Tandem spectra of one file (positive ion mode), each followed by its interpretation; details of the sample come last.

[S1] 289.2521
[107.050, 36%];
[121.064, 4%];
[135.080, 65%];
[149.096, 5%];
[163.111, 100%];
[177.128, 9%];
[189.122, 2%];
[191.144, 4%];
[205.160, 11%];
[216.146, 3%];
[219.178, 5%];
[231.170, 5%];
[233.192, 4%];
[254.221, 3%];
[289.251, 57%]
Best ion formula, uncertain: C20H33O+. Another ion of the same compound would help confirm this. Retention time: 151 s.

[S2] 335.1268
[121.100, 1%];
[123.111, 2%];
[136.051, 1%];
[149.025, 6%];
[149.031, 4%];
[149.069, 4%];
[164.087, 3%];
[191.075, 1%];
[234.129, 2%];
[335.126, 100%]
Best ion formula, uncertain: C19H20NaO4+. Another ion of the same compound would help confirm this. Retention time: 152 s.

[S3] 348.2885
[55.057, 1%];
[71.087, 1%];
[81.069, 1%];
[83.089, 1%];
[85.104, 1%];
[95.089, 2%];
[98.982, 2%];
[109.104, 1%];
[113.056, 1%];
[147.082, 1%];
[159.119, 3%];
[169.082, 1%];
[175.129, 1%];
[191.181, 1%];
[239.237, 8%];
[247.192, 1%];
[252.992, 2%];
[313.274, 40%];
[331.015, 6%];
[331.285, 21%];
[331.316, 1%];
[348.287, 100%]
Best ion formula, uncertain: C20H39NNaO2+. Another ion of the same compound would help confirm this. Estimated probability 0.62. Retention time: 152 s.
Annotated peaks: 239.237 C16H31O+; 348.287 C20H39NNaO2+ (precursor)

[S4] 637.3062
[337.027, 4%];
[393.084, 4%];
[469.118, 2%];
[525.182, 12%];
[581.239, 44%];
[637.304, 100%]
Best ion formula, uncertain: C33H51O8P2+. Another ion of the same compound would help confirm this. Estimated probability 0.75. Retention time: 158 s.
Annotated peaks: 393.084 C15H23O8P2+; 469.118 C21H27O8P2+; 525.182 C25H35O8P2+; 581.239 C29H43O8P2+; 637.304 C33H51O8P2+ (precursor)

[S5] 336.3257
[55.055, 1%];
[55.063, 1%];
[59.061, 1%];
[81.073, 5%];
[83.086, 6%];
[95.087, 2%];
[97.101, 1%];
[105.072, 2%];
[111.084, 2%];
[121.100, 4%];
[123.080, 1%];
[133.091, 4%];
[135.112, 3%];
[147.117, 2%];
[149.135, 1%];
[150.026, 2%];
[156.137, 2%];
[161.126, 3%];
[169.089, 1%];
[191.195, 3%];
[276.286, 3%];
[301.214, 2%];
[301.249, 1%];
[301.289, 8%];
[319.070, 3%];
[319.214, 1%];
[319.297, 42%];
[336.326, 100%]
Best ion formula, uncertain: C22H42NO+. Retention time: 160 s.

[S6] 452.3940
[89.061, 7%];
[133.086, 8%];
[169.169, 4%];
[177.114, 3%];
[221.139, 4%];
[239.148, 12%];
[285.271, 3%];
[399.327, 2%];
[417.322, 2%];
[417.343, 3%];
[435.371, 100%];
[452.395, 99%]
[M+NH4]+ of C24H50O6; a weak lead is CCCCCCCCCCCCCCOCCOCCOCCOCCOCCO or something close to it. Estimated probability 0.63. Retention time: 160 s.
Possible structures for C24H50O6 [M+NH4]+ (probability): CCCCCCCCCCCCCCOCCOCCOCCOCCOCCO 0.63; other 0.37
Annotated peaks: 239.148 C10H23O6+; 435.371 C24H51O6+; 452.395 C24H54NO6+ (precursor)

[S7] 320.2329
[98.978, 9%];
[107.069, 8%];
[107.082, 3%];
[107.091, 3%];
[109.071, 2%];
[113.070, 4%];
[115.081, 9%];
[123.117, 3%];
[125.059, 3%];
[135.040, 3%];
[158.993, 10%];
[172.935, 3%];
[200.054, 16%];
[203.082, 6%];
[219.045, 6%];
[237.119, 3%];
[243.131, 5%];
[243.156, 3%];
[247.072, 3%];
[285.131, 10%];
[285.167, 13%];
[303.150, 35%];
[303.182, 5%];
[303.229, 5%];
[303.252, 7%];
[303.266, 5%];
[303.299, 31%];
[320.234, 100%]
Small ions: 123.117 C9H15+, 113.070 C5H9N2O+. No formula scored well. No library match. Retention time: 165 s.

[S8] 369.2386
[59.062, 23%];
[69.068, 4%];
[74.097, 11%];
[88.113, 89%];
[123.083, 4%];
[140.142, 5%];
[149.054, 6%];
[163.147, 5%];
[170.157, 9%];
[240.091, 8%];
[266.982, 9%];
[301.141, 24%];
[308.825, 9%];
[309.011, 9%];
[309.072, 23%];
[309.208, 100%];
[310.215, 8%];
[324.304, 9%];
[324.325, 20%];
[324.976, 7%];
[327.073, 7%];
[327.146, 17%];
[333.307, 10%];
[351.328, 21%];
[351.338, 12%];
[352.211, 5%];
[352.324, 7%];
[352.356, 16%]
Small ions: 88.113 C5H14N+, 74.097 C4H12N+. No formula scored well. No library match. Retention time: 165 s.

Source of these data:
Organism or sample type: Mus musculus
Strain: C57BL/6
Time: 24 weeks of age
Material: dorsal root ganglia
Treatment: high-fat diet
Study: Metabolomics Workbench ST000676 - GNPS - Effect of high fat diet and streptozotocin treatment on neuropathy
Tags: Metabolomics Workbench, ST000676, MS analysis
